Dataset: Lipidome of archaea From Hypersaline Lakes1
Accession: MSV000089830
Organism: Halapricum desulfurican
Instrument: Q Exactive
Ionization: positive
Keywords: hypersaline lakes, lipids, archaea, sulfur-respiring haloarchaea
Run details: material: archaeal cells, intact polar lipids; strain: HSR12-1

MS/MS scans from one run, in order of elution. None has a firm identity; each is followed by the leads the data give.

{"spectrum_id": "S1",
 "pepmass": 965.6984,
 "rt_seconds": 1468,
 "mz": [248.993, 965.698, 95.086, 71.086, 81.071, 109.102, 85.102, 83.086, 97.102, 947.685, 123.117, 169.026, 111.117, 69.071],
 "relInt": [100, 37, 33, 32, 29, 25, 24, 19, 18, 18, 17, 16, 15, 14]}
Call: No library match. No formula scored well. Small ions: 123.117 C9H15+, 111.117 C8H15+, 109.102 C8H13+, 97.102 C7H13+, 95.086 C7H11+, 85.102 C6H13+, 83.086 C6H11+, 81.071 C6H9+.

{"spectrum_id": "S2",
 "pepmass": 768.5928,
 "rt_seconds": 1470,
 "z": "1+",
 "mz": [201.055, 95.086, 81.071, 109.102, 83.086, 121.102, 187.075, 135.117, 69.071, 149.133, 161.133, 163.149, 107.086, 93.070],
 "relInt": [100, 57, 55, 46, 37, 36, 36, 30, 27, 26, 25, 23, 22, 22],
 "label": ["C12H9O3+", "C7H11+", "C6H9+", "C8H13+", "C6H11+", "C9H13+", "", "C10H15+", "C5H9+", "C11H17+", "C12H17+", "C12H19+", "C8H11+", "C7H9+"]}
Call: Ion C51H78NO4+, likely [M+NH4]+ of C51H74O4; structure open. Estimated probability 0.75.

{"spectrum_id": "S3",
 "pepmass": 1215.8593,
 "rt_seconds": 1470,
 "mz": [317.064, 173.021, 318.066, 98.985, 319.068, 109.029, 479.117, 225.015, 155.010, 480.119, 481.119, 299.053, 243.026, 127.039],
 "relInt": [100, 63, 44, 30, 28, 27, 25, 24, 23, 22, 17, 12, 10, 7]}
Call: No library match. No formula scored well. Small ions: 127.039 C6H7O3+, 109.029 C6H5O2+.

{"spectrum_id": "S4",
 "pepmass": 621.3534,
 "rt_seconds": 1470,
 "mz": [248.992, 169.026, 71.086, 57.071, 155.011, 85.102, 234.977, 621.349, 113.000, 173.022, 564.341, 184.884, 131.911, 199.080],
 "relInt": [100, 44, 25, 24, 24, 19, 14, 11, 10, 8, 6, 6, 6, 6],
 "label": ["", "C4H10O5P+", "C5H11+", "C4H9+", "C3H8O5P+", "C6H13+", "C3H9O8P2+", "C27H59O11P2+ precursor", "CH6O4P+", "C3H10O6P+", "", "", "", ""]}
Call: Ion C27H59O11P2+, likely [M+H]+ of C27H58O11P2; structure open. Estimated probability 0.92.

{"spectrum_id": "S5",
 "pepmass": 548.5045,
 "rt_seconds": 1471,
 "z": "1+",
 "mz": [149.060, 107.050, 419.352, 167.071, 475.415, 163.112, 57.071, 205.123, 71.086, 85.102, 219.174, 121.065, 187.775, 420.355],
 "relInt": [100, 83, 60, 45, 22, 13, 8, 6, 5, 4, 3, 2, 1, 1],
 "label": ["C9H9O2+", "C7H7O+", "", "C9H11O3+", "", "C11H15O+", "C4H9+", "C13H17O2+", "C5H11+", "", "", "", "", ""]}
Call: Likely Irganox 1076, CCCCCCCCCCCCCCCCCCOC(=O)CCc1cc(C(C)(C)C)c(O)c(C(C)(C)C)c1 or a close isomer (C35H62O3, [M+NH4]+). Estimated probability 0.73.
Possible structures for C35H62O3 [M+NH4]+ (probability): 0.73 Irganox 1076, CCCCCCCCCCCCCCCCCCOC(=O)CCc1cc(C(C)(C)C)c(O)c(C(C)(C)C)c1; 0.05 octadecyl 3-(2,3-ditert-butyl-4-hydroxyphenyl)propanoate, CCCCCCCCCCCCCCCCCCOC(=O)CCc1ccc(O)c(C(C)(C)C)c1C(C)(C)C; 0.22 not listed

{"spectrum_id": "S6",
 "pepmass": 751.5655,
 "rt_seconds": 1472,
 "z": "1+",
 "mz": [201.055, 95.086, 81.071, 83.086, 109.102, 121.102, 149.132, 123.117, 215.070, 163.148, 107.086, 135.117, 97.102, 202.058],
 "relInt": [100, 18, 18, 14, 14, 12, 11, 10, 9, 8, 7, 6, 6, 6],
 "label": ["C12H9O3+", "C7H11+", "C6H9+", "C6H11+", "C8H13+", "C9H13+", "C11H17+", "C9H15+", "C13H11O3+", "C12H19+", "C8H11+", "C10H15+", "C7H13+", ""]}
Call: Best ion formula, uncertain: C51H75O4+. This ion alone may not settle the call. Estimated probability 0.53.

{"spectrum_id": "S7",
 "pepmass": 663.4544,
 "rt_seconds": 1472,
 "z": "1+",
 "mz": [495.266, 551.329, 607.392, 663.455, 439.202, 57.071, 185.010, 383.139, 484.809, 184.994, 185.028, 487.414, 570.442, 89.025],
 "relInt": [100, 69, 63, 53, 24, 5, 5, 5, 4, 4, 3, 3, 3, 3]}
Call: [M+H]+ of C42H63O4P, probably Tris(2,4-di-tert-butylphenyl)phosphate, CC(C)(C)c1ccc(OP(=O)(Oc2ccc(C(C)(C)C)cc2C(C)(C)C)Oc2ccc(C(C)(C)C)cc2C(C)(C)C)c(C(C)(C)C)c1.

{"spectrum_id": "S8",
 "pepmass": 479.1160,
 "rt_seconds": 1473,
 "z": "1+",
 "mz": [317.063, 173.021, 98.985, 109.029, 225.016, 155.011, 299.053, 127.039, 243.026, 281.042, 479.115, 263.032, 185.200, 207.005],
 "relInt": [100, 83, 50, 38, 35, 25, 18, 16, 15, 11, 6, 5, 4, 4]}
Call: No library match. No formula scored well. Mass differences fit C6H10O5 to 317.063, C6H12O6 to 299.053, C12H20O10 to 155.011. Small ions: 127.039 C6H7O3+, 109.029 C6H5O2+.

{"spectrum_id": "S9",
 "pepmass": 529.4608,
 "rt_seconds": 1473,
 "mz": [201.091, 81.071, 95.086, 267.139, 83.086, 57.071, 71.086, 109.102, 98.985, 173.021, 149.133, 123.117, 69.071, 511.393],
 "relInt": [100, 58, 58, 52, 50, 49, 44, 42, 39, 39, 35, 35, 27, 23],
 "label": ["C13H13O2+", "C6H9+", "C7H11+", "", "C6H11+", "C4H9+", "C5H11+", "C8H13+", "", "", "C11H17+", "C9H15+", "C5H9+", ""]}
Call: Best ion formula, uncertain: C35H61O3+. This ion alone may not settle the call. Estimated probability 0.55.

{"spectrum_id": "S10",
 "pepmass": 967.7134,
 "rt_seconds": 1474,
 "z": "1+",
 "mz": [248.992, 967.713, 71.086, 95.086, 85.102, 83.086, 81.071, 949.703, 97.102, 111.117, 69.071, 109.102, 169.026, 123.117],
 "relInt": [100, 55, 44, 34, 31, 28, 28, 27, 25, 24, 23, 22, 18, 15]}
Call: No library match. No formula scored well. Small ions: 123.117 C9H15+, 111.117 C8H15+, 109.102 C8H13+, 97.102 C7H13+, 95.086 C7H11+, 85.102 C6H13+, 83.086 C6H11+, 81.071 C6H9+, 71.086 C5H11+.

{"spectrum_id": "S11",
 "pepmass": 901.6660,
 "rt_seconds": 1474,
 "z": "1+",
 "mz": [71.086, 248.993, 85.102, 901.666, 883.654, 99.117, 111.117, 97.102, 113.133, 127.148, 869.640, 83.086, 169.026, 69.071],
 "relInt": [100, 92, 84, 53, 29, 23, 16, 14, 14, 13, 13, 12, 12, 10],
 "label": ["C5H11+", "C4H11O8P2+", "C6H13+", "C47H99O11P2+ precursor", "", "C7H15+", "C8H15+", "C7H13+", "C8H17+", "C9H19+", "", "C6H11+", "C4H10O5P+", "C5H9+"]}
Call: [M+H]+ of C47H98O11P2; a weak lead is PGP-Me, COP(=O)(O)OCC(O)COP(=O)(O)OCC(COCCC(C)CCCC(C)CCCC(C)CCCC(C)C)OCCC(C)CCCC(C)CCCC(C)CCCC(C)C or something close to it. Estimated probability 0.54.
Possible structures for C47H98O11P2 [M+H]+ (probability): 0.54 PGP-Me, COP(=O)(O)OCC(O)COP(=O)(O)OCC(COCCC(C)CCCC(C)CCCC(C)CCCC(C)C)OCCC(C)CCCC(C)CCCC(C)CCCC(C)C; 0.46 not listed

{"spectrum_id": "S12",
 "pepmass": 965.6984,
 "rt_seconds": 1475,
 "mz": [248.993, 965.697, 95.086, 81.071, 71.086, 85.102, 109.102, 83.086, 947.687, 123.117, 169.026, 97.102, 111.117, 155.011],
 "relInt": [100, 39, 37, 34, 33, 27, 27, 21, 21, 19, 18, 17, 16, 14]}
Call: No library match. No formula scored well. Small ions: 123.117 C9H15+, 111.117 C8H15+, 109.102 C8H13+, 97.102 C7H13+, 95.086 C7H11+, 85.102 C6H13+, 83.086 C6H11+, 81.071 C6H9+, 71.086 C5H11+.

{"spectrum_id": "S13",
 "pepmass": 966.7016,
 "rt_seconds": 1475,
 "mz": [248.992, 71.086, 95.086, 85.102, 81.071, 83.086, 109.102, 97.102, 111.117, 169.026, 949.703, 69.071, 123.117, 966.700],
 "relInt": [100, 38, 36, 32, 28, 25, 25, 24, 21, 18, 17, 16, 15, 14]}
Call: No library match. No formula scored well. Small ions: 123.117 C9H15+, 111.117 C8H15+, 109.102 C8H13+, 97.102 C7H13+, 95.086 C7H11+, 85.102 C6H13+, 83.086 C6H11+, 81.071 C6H9+.

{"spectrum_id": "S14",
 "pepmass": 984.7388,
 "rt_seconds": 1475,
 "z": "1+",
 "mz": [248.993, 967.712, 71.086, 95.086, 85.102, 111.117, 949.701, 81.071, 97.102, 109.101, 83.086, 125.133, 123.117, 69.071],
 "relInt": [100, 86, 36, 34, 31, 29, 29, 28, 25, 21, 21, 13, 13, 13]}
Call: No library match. No formula scored well. Small ions: 125.133 C9H17+, 123.117 C9H15+, 111.117 C8H15+, 109.101 C8H13+, 97.102 C7H13+, 95.086 C7H11+, 85.102 C6H13+, 83.086 C6H11+, 81.071 C6H9+, 71.086 C5H11+.

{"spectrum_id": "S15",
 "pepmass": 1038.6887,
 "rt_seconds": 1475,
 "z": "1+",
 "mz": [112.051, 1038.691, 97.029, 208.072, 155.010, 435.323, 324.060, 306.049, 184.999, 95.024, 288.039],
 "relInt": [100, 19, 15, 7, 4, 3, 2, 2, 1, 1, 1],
 "label": ["C4H6N3O+", "C52H102N3O13P2+ precursor", "C5H5O2+", "C9H10N3O3+", "", "", "", "", "", "", ""]}
Call: [M+H]+ of C52H101N3O13P2; a weak lead is CDP-2,3-bis-O-(phytanyl)-glycerol, CC(C)CCCC(C)CCCC(C)CCCC(C)CCOCC(COP(=O)(O)OP(=O)(O)OCC1OC(n2ccc(N)nc2=O)C(O)C1O)OCCC(C)CCCC(C)CCCC(C)CCCC(C)C or something close to it. Estimated probability 0.51.
Possible structures for C52H101N3O13P2 [M+H]+ (probability): 0.30 CDP-2,3-bis-O-(phytanyl)-glycerol, CC(C)CCCC(C)CCCC(C)CCCC(C)CCOCC(COP(=O)(O)OP(=O)(O)OCC1OC(n2ccc(N)nc2=O)C(O)C1O)OCCC(C)CCCC(C)CCCC(C)CCCC(C)C; 0.70 not listed

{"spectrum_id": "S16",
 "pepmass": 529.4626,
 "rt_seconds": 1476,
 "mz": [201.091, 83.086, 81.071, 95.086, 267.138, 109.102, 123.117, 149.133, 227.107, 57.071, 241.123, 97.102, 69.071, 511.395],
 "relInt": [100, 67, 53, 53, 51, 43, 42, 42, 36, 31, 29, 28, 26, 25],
 "label": ["C13H13O2+", "C6H11+", "C6H9+", "C7H11+", "", "C8H13+", "C9H15+", "C11H17+", "", "C4H9+", "", "C7H13+", "C5H9+", ""]}
Call: Best ion formula, uncertain: C35H61O3+. This ion alone may not settle the call. Estimated probability 0.69.

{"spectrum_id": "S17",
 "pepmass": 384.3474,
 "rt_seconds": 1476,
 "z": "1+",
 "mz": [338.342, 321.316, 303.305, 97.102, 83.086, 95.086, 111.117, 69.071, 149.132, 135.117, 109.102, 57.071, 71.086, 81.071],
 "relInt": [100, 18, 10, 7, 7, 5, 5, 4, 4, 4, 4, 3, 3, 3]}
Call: The ion is C23H46NO3+.

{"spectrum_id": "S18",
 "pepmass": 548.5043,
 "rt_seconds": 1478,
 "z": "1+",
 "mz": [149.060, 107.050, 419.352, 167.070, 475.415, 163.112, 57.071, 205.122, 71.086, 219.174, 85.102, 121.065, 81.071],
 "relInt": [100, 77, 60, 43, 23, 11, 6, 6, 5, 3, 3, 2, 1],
 "label": ["C9H9O2+", "C7H7O+", "", "C9H11O3+", "", "C11H15O+", "C4H9+", "", "C5H11+", "", "", "", ""]}
Call: Likely Irganox 1076, CCCCCCCCCCCCCCCCCCOC(=O)CCc1cc(C(C)(C)C)c(O)c(C(C)(C)C)c1 or a close isomer (C35H62O3, [M+NH4]+). Estimated probability 0.73.
Possible structures for C35H62O3 [M+NH4]+ (probability): 0.73 Irganox 1076, CCCCCCCCCCCCCCCCCCOC(=O)CCc1cc(C(C)(C)C)c(O)c(C(C)(C)C)c1; 0.05 octadecyl 3-(2,3-ditert-butyl-4-hydroxyphenyl)propanoate, CCCCCCCCCCCCCCCCCCOC(=O)CCc1ccc(O)c(C(C)(C)C)c1C(C)(C)C; 0.22 not listed

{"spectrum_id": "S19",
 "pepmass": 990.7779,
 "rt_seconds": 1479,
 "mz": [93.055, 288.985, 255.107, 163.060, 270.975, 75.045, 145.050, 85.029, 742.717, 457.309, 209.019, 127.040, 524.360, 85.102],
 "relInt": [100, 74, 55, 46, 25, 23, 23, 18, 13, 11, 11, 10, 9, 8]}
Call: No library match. No formula scored well. Small ions: 127.040 C6H7O3+, 93.055 C3H9O3+, 85.102 C6H13+, 85.029 C4H5O2+, 75.045 C3H7O2+.

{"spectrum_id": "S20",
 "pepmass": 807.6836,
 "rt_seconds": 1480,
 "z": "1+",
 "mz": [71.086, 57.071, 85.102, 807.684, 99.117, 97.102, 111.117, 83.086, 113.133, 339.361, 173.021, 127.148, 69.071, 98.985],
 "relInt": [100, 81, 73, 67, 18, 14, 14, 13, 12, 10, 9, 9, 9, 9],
 "label": ["C5H11+", "C4H9+", "C6H13+", "C46H96O8P+ precursor", "C7H15+", "C7H13+", "C8H15+", "C6H11+", "C8H17+", "", "C3H10O6P+", "C9H19+", "C5H9+", "H4O4P+"]}
Call: [M+H]+ of C46H95O8P; a weak lead is 3-[glycerolylphosphonyl]-[1,2-di-phytanyl]glycerol, CC(C)CCCC(C)CCCC(C)CCCC(C)CCOCC(COP(=O)(O)OCC(O)CO)OCCC(C)CCCC(C)CCCC(C)CCCC(C)C or something close to it. Estimated probability 0.51.
Possible structures for C46H95O8P [M+H]+ (probability): 0.42 3-[glycerolylphosphonyl]-[1,2-di-phytanyl]glycerol, CC(C)CCCC(C)CCCC(C)CCCC(C)CCOCC(COP(=O)(O)OCC(O)CO)OCCC(C)CCCC(C)CCCC(C)CCCC(C)C; 0.58 not listed

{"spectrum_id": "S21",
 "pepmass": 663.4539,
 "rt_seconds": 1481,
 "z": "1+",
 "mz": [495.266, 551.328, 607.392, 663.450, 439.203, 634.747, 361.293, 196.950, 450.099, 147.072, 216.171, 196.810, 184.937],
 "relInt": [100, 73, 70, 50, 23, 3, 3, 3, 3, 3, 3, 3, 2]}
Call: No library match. Ranked ion formulas (unconfirmed): C44H59N2O3+ (70% of fragment height). Mass differences fit C4H8 to 607.392.

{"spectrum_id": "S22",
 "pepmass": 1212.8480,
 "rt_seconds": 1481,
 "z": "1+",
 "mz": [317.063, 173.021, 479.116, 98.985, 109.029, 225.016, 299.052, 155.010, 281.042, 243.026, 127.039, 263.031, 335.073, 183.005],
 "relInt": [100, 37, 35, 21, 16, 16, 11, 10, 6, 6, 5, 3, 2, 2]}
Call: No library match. No formula scored well. Small ions: 127.039 C6H7O3+, 109.029 C6H5O2+.

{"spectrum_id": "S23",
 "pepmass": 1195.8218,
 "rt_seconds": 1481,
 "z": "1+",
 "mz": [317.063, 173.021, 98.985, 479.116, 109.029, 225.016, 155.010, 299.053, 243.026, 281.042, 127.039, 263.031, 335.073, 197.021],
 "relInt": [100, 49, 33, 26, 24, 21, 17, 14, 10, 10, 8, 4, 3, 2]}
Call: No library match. No formula scored well. Small ions: 127.039 C6H7O3+, 109.029 C6H5O2+.

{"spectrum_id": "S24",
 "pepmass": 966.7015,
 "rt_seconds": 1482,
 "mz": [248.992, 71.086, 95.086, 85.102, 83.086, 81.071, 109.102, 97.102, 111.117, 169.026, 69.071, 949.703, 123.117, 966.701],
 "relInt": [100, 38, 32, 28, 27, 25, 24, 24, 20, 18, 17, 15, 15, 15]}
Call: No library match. No formula scored well. Small ions: 123.117 C9H15+, 111.117 C8H15+, 109.102 C8H13+, 97.102 C7H13+, 95.086 C7H11+, 85.102 C6H13+, 83.086 C6H11+, 81.071 C6H9+.

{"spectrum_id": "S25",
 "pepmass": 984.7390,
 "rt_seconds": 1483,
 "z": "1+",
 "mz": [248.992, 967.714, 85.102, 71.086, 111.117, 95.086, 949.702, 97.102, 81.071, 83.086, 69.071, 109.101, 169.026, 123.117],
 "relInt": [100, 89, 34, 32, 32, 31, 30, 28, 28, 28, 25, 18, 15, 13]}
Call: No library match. No formula scored well. Mass differences fit NH3 to 967.714. Small ions: 123.117 C9H15+, 111.117 C8H15+, 109.101 C8H13+, 97.102 C7H13+, 95.086 C7H11+, 85.102 C6H13+, 83.086 C6H11+, 81.071 C6H9+, 71.086 C5H11+, 69.071 C5H9+.

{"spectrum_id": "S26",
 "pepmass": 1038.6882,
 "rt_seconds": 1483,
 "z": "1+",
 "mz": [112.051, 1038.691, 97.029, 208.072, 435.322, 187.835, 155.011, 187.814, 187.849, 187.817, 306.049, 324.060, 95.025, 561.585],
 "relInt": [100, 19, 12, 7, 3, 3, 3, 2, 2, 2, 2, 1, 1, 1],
 "label": ["C4H6N3O+", "C52H102N3O13P2+ precursor", "C5H5O2+", "C9H10N3O3+", "", "", "", "", "", "", "", "", "", ""]}
Call: [M+H]+ of C52H101N3O13P2; a weak lead is CDP-2,3-bis-O-(phytanyl)-glycerol, CC(C)CCCC(C)CCCC(C)CCCC(C)CCOCC(COP(=O)(O)OP(=O)(O)OCC1OC(n2ccc(N)nc2=O)C(O)C1O)OCCC(C)CCCC(C)CCCC(C)CCCC(C)C or something close to it. Estimated probability 0.51.
Possible structures for C52H101N3O13P2 [M+H]+ (probability): 0.30 CDP-2,3-bis-O-(phytanyl)-glycerol, CC(C)CCCC(C)CCCC(C)CCCC(C)CCOCC(COP(=O)(O)OP(=O)(O)OCC1OC(n2ccc(N)nc2=O)C(O)C1O)OCCC(C)CCCC(C)CCCC(C)CCCC(C)C; 0.70 not listed

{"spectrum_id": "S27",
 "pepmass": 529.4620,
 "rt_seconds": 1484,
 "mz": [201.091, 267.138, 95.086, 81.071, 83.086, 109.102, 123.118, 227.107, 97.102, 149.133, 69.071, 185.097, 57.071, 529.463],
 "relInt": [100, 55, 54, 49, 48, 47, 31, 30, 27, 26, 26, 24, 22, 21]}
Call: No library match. No formula scored well. Small ions: 149.133 C11H17+, 123.118 C9H15+, 109.102 C8H13+, 97.102 C7H13+, 95.086 C7H11+, 83.086 C6H11+, 81.071 C6H9+.

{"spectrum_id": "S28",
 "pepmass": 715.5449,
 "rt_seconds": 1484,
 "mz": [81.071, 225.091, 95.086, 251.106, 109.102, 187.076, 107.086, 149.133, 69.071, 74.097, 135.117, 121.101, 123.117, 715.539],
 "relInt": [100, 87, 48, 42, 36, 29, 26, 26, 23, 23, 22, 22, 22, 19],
 "label": ["C6H9+", "", "C7H11+", "", "C8H13+", "C12H11O2+", "C8H11+", "C11H17+", "C5H9+", "", "C10H15+", "C9H13+", "C9H15+", ""]}
Call: Best ion formula, uncertain: C51H71O2+. Estimated probability 0.63.

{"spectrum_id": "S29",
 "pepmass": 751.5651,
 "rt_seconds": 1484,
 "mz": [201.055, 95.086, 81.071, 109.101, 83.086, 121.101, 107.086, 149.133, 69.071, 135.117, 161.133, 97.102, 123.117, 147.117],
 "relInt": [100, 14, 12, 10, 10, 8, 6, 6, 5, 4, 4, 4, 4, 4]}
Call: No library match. No formula scored well. Small ions: 149.133 C11H17+, 121.101 C9H13+, 109.101 C8H13+, 107.086 C8H11+, 95.086 C7H11+, 83.086 C6H11+, 81.071 C6H9+.
